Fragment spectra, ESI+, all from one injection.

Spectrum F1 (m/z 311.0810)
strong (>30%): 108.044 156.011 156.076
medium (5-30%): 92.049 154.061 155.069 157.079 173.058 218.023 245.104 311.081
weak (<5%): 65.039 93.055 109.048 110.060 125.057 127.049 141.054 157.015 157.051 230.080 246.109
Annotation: [M+H]+ of C12H14N4O4S, probably Sulfadimethoxine, COc1cc(NS(=O)(=O)c2ccc(N)cc2)nc(OC)n1. Class: Benzene and substituted derivatives. Confidence 0.79. Retention 269 s.
Ranked candidates for C12H14N4O4S [M+H]+: Sulfadimethoxine, COc1cc(NS(=O)(=O)c2ccc(N)cc2)nc(OC)n1: 79%; sulphamoprine, COc1cc(OC)nc(NS(=O)(=O)c2ccc(N)cc2)n1: 9%; Sulfadoxine, COc1ncnc(NS(=O)(=O)c2ccc(N)cc2)c1OC: 5%; none of these: 7%
Peaks: m/z 311.081 C12H15N4O4S+ (precursor); m/z 245.104 C12H13N4O2+ loss of H2O2S; m/z 218.023 C6H8N3O4S+ loss of C6H7N; m/z 156.076 C6H10N3O2+ loss of C6H5NO2S; m/z 156.011 C6H6NO2S+ loss of C6H9N3O2; m/z 154.061 C6H8N3O2+ loss of C6H7NO2S; m/z 141.054 C7H9O3+ loss of C5H6N4OS; m/z 108.044 C6H6NO+; m/z 92.049 C6H6N+

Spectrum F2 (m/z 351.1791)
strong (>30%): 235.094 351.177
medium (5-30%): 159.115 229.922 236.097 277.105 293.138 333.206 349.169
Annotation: Tentative composition C17H28NaO6+. Confidence 0.50. Retention 269 s.
Peaks: m/z 351.177 C17H28NaO6+ (precursor); m/z 277.105 C13H18NaO5+ loss of C4H10O; m/z 235.094 C11H16NaO4+ loss of C6H12O2

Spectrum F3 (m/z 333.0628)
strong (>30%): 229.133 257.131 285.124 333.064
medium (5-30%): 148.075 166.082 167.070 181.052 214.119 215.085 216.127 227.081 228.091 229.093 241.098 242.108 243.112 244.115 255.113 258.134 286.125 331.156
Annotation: The ion is C12H14N4NaO4S+. Another ion of the same compound would help confirm this. Much of the strong signal is not assigned to this ion. Retention 270 s.

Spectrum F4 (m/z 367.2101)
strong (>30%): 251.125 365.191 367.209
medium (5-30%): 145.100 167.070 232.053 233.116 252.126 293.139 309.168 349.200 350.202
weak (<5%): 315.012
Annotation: Ion C18H32NaO6+, likely [M+Na]+ of C18H32O6; structure open. A better scan would help confirm this. Confidence 0.81. Retention 266 s.
Peaks: m/z 367.209 C18H32NaO6+ (precursor); m/z 309.168 C15H26NaO5+ loss of C3H6O; m/z 251.125 C12H20NaO4+ loss of C6H12O2; m/z 167.070 C9H11O3+; m/z 145.100 C11H13+

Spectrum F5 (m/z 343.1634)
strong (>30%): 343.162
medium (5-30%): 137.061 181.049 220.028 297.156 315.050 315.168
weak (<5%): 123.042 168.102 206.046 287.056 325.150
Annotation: Tentative composition C17H24N2NaO4+. Confidence 0.78. Retention 273 s.
Peaks: m/z 343.162 C17H24N2NaO4+ (precursor); m/z 315.168 C16H24N2NaO3+ loss of CO; m/z 297.156 C16H22N2NaO2+ loss of CH2O2; m/z 181.049 C9H9O4+ loss of C8H15N2Na; m/z 168.102 C9H14NO2+ loss of C8H10NNaO2; m/z 123.042 C5H8NaO2+

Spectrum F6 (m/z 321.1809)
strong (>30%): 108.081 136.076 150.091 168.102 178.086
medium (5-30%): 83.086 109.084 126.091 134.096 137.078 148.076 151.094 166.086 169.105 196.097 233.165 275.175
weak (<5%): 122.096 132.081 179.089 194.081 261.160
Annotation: Ion C17H25N2O4+, likely [M+H]+ of C17H24N2O4; structure open. A better scan would help confirm this. Confidence 0.86. Retention 271 s.
Peaks: m/z 275.175 C16H23N2O2+ loss of CH2O2; m/z 261.160 C15H21N2O2+ loss of C2H4O2; m/z 233.165 C14H21N2O+ loss of C3H4O3; m/z 196.097 C10H14NO3+ loss of C7H11NO; m/z 178.086 C10H12NO2+ loss of C7H13NO2; m/z 168.102 C9H14NO2+ loss of C8H11NO2; m/z 166.086 C9H12NO2+ loss of C8H13NO2; m/z 150.091 C9H12NO+ loss of C8H13NO3; m/z 148.076 C9H10NO+ loss of C8H15NO3; m/z 136.076 C8H10NO+ loss of C9H15NO3; m/z 134.096 C9H12N+ loss of C8H13NO4; m/z 126.091 C7H12NO+ loss of C10H13NO3; m/z 108.081 C7H10N+; m/z 83.086 C6H11+

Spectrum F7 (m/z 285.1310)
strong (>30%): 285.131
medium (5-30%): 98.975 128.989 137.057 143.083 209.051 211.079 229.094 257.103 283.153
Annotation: The ion is C12H22NaO6+. Another ion of the same compound would help confirm this. Retention 242 s.

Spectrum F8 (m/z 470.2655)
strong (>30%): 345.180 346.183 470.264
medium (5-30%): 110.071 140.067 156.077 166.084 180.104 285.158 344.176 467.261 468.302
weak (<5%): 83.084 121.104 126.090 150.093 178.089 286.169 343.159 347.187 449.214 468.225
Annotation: Fragments with one fitting formula: 156.077 C6H10N3O2+, 110.071 C5H8N3+. Retention 270 s.

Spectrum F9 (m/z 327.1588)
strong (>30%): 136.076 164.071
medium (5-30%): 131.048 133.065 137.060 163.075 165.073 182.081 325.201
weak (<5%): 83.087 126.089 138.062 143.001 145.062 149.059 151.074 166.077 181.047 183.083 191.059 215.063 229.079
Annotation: The ion is C20H23O4+. A better scan would help confirm this. Much of the strong signal is not assigned to this ion. Retention 241 s.

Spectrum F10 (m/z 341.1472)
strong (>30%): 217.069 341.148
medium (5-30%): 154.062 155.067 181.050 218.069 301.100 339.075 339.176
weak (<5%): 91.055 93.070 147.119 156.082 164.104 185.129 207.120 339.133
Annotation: The ion is C17H22N2NaO4+. Another ion of the same compound would help confirm this. Retention 264 s.

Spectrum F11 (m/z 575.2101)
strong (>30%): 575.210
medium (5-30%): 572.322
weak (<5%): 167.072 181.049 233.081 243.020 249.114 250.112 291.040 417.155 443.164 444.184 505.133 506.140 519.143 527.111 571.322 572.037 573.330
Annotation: Tentative composition C27H36NaO12+. Retention 234 s.

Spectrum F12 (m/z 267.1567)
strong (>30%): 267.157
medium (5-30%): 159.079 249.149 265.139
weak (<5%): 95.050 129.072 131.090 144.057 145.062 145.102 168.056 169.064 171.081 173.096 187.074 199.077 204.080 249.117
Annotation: The ion is C13H24NaO4+. A better scan would help confirm this. Retention 237 s.

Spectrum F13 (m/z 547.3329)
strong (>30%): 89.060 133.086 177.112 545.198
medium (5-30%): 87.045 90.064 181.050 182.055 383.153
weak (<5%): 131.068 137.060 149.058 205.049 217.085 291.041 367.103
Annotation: [M+H]+ of C24H50O13, probably dodecaethylene glycol, OCCOCCOCCOCCOCCOCCOCCOCCOCCOCCOCCOCCO. Class: Organooxygen compounds. Confidence 0.79. Retention 234 s.
Ranked candidates for C24H50O13 [M+H]+: dodecaethylene glycol, OCCOCCOCCOCCOCCOCCOCCOCCOCCOCCOCCOCCO: 79%; none of these: 21%
Peaks: m/z 217.085 C13H13O3+; m/z 205.049 C11H9O4+; m/z 181.050 C9H9O4+; m/z 177.112 C8H17O4+; m/z 137.060 C8H9O2+; m/z 133.086 C6H13O3+; m/z 89.060 C4H9O2+; m/z 87.045 C4H7O2+

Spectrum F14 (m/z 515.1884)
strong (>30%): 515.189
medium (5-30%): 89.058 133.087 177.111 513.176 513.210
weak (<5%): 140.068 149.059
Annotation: Tentative composition C25H32NaO10+. A better scan would help confirm this. Retention 229 s.

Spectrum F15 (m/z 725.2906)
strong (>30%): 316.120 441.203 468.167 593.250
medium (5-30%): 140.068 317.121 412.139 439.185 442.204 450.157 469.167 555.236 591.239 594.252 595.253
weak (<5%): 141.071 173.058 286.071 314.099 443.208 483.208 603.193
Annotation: Tentative composition C37H45N2O13+. Confidence 0.65. Retention 246 s.
Peaks: m/z 593.250 C32H37N2O9+ loss of C5H8O4; m/z 555.236 C34H35O7+ loss of C3H10N2O6; m/z 483.208 C20H35O13+; m/z 468.167 C25H26NO8+; m/z 441.203 C24H29N2O6+; m/z 439.185 C24H27N2O6+; m/z 412.139 C22H22NO7+; m/z 316.120 C20H16N2O2+•; m/z 286.071 C15H12NO5+

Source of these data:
Organism: Homo sapiens
Acquired on: maXis
Preparation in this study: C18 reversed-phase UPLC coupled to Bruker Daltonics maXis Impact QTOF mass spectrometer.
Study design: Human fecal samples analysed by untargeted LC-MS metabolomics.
Sample: material: feces; method: C18 reversed-phase UPLC, Bruker maXis Impact QTOF
Dataset: ONR - Human- QTOF
Accession: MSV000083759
